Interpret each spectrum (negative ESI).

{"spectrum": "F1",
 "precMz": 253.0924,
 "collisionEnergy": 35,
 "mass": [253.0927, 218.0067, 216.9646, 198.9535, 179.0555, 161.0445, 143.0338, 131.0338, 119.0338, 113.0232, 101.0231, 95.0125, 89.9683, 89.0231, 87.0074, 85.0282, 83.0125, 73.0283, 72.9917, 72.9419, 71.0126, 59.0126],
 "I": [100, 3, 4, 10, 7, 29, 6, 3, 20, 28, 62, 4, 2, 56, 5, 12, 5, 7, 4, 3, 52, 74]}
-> Low-mass fragments fit 119.0338 C4H7O4-, 101.0231 C4H5O3-, 89.0231 C3H5O3-, 87.0074 C3H3O3-, 85.0282 C4H5O2-, 73.0283 C3H5O2-. Formula: undetermined. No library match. tR 10.6 min.

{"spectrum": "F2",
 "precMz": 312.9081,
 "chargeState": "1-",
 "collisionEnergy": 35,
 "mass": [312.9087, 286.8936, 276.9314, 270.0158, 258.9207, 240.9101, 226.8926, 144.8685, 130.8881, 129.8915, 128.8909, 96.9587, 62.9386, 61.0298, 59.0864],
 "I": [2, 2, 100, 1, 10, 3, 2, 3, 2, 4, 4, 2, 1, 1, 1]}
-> Reads as inorganic or metal-containing ion. tR 11.4 min.

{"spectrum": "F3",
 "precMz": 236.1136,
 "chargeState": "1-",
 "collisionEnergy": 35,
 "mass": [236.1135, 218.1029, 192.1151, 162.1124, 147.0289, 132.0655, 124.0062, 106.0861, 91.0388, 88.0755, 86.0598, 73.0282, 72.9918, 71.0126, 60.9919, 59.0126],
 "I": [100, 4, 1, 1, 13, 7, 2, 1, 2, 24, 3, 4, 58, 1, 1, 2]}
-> Tentative formulas, best first: C9H18NO6- (38% of fragment height). Top candidate: [M-H]- of C9H19NO6. Under C9H18NO6-: assigned ions: 147.0289 C5H7O5-, 132.0655 C5H10NO3-, 88.0755 C4H10NO-, 86.0598 C4H8NO-, 73.0282 C3H5O2-, 72.9918 C2HO3-. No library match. tR 11.1 min.

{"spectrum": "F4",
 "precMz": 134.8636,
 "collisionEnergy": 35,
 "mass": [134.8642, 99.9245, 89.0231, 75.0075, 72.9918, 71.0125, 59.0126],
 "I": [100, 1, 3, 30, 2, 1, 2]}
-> Formula: undetermined. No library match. The spectrum may be mixed. tR 10.8 min.

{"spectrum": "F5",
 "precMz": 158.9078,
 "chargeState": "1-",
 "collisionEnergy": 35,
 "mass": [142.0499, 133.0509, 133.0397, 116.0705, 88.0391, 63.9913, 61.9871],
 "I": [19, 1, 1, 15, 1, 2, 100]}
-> Formula: undetermined. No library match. tR 11.1 min.

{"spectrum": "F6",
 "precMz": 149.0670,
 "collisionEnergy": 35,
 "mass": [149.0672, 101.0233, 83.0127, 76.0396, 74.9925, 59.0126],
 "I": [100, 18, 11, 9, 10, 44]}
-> Low-mass fragments fit 76.0396 C2H6NO2-. Formula: undetermined. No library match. The spectrum may be mixed. tR 11.1 min.

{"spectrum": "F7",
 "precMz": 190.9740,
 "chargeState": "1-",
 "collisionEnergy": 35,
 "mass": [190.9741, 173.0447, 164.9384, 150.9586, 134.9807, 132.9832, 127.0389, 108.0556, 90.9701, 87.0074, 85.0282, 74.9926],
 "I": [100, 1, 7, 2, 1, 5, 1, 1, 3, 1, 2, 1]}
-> Reads as inorganic or metal-containing ion. tR 11.6 min.

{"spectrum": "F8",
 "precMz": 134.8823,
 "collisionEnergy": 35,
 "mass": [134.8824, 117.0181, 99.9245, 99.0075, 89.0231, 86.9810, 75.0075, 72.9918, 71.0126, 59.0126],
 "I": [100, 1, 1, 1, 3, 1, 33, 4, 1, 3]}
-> Formula: undetermined. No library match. The spectrum may be mixed. tR 11.2 min.

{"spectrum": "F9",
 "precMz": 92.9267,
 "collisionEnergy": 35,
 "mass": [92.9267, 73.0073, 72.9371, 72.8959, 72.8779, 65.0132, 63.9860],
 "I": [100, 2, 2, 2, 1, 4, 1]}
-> Reads as inorganic or metal-containing ion. tR 10.9 min.

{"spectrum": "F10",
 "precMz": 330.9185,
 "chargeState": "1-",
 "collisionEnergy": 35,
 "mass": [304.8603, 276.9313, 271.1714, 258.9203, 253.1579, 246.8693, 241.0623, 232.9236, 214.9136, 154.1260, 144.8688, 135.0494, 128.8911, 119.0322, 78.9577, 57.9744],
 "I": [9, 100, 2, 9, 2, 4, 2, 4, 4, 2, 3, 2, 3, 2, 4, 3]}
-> Reads as inorganic or metal-containing ion. tR 11.4 min.

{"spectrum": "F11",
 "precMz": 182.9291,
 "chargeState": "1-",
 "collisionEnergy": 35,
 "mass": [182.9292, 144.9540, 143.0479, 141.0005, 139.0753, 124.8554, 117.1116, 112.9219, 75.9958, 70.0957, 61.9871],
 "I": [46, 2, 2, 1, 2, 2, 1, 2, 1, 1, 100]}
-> Reads as inorganic or metal-containing ion. This scan alone may not settle the call. tR 10.5 min.

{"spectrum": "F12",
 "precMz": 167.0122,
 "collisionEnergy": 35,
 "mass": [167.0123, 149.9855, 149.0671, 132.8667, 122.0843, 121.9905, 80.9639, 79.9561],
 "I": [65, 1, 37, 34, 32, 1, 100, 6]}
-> Reads as inorganic or metal-containing ion. The spectrum may be mixed. tR 10.8 min.

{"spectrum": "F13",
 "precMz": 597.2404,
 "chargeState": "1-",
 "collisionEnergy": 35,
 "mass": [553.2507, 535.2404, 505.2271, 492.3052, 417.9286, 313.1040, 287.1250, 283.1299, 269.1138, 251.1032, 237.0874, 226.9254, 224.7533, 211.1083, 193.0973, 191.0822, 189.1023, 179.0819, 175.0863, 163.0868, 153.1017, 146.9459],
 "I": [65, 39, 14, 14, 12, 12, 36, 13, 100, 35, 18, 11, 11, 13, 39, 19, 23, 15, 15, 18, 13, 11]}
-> Low-mass fragments fit 153.1017 C8H13N2O-. Formula: undetermined. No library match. tR 11.2 min.

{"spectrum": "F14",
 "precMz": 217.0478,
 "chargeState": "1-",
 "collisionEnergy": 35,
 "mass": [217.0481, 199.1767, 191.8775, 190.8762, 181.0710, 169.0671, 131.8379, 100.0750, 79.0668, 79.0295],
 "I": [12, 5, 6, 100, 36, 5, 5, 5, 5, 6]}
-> Tentative composition C6H14ClO6-. This scan alone may not settle the call. Much of the strong signal is not assigned to this ion. tR 10.8 min.

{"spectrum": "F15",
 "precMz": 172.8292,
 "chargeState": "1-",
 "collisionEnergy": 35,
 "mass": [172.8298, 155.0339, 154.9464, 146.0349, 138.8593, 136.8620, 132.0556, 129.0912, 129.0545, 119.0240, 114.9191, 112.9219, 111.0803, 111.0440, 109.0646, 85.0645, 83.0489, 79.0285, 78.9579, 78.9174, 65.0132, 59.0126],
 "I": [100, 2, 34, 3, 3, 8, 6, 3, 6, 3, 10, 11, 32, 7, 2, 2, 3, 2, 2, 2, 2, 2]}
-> Formula: undetermined. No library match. tR 11.0 min.

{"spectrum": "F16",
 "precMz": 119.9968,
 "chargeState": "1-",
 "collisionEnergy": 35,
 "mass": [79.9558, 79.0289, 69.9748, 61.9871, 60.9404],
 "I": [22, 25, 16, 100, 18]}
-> Reads as inorganic or metal-containing ion. tR 10.9 min.

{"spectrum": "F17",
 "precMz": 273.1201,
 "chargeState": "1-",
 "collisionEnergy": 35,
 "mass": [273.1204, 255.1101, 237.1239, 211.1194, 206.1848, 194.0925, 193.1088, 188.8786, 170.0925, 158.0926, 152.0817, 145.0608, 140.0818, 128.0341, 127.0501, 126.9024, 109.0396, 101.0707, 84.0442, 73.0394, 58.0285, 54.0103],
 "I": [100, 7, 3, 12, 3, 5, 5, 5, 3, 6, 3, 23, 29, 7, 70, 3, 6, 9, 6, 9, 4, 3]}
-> Low-mass fragments fit 140.0818 C6H10N3O-, 128.0341 C5H6NO3-, 127.0501 C5H7N2O2-, 109.0396 C5H5N2O-, 101.0707 C4H9N2O-, 84.0442 C4H6NO-. Formula: undetermined. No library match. tR 11.1 min.

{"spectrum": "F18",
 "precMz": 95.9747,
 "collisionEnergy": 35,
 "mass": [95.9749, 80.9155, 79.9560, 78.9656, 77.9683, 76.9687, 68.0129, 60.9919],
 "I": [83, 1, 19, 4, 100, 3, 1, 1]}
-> Reads as inorganic or metal-containing ion. The spectrum may be mixed. tR 11.6 min.

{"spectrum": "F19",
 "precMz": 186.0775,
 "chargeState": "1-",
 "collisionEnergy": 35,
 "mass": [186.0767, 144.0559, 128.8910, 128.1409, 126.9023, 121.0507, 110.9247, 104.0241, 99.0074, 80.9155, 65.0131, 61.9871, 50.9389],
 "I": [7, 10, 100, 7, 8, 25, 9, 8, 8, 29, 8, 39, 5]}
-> Low-mass fragments fit 99.0074 C4H3O3-. Formula: undetermined. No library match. tR 10.7 min.

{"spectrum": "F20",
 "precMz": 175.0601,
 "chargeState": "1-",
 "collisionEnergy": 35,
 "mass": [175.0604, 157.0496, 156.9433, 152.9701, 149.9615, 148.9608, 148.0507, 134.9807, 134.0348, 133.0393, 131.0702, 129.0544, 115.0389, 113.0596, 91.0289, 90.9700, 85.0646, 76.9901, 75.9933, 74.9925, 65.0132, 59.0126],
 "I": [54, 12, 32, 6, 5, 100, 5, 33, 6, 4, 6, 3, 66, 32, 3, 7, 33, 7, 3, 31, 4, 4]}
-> Precursor loses C2H4O2 to 115.0389. Low-mass fragments fit 131.0702 C6H11O3-, 115.0389 C5H7O3-, 113.0596 C6H9O2-, 85.0646 C5H9O-. Formula: undetermined. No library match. tR 11.6 min.

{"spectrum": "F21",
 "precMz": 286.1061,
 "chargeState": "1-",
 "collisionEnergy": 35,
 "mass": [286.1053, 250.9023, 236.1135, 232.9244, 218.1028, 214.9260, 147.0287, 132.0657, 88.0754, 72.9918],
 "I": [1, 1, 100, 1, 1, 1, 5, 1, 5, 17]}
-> Low-mass fragments fit 72.9918 C2HO3-. Formula: undetermined. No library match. tR 11.0 min.

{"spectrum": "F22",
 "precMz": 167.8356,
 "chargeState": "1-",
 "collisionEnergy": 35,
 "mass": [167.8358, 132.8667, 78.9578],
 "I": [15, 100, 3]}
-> Reads as inorganic or metal-containing ion. This scan alone may not settle the call. tR 11.5 min.

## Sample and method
Mass spectrometer: Q Exactive
Time: 48 hours
Setting: Puget Sound seawater, 8 m depth, summer
Material: marine particulate matter on filter
Treatment: 13C7,15N-labelled homarine
Latitude and longitude as deposited: 48.15 N, 123.01 W
Dose: 90 nM
Method: HILIC negative mode DDA
Data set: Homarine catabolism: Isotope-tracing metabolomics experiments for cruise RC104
